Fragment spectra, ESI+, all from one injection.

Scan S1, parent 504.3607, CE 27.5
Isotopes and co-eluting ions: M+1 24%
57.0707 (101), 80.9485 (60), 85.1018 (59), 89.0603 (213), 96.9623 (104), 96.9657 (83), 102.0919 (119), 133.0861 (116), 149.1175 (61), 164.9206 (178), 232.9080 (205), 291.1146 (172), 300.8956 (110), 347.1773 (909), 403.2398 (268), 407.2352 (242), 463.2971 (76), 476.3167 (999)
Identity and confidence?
Fragments with one fitting formula: 133.0861 C6H13O3+, 102.0919 C5H12NO+, 89.0603 C4H9O2+, 85.1018 C6H13+, 57.0707 C4H9+. Possible markers: 89.0603 (polyethylene glycol unit). No formula scored well. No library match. Elutes at 343 s.

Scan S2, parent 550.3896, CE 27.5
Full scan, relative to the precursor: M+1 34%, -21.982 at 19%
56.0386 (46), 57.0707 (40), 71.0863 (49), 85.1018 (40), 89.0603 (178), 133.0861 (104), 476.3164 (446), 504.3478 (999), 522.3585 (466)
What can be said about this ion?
Fragments with one fitting formula: 133.0861 C6H13O3+, 89.0603 C4H9O2+. Possible markers: 89.0603 (polyethylene glycol unit). No formula scored well. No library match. Elutes at 345 s.

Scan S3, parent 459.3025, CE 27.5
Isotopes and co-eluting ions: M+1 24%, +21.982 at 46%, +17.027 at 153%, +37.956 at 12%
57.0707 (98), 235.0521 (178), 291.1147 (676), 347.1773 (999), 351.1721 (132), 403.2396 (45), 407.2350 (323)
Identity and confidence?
Tentative composition C28H44O3P+. Elutes at 346 s.

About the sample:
Sample origin: Homo sapiens
Instrument: Thermo Q Exactive Orbitrap
Extract: hexane phase (neutral lipids)
Clinical group: healthy
Material: adipose tissue
Run details: extraction phase: HEX; chromatography: Reversed phase; Thermo Accucore C18 (150 x 2.1mm,2.6um); sample source: Abdominal WAT
Project: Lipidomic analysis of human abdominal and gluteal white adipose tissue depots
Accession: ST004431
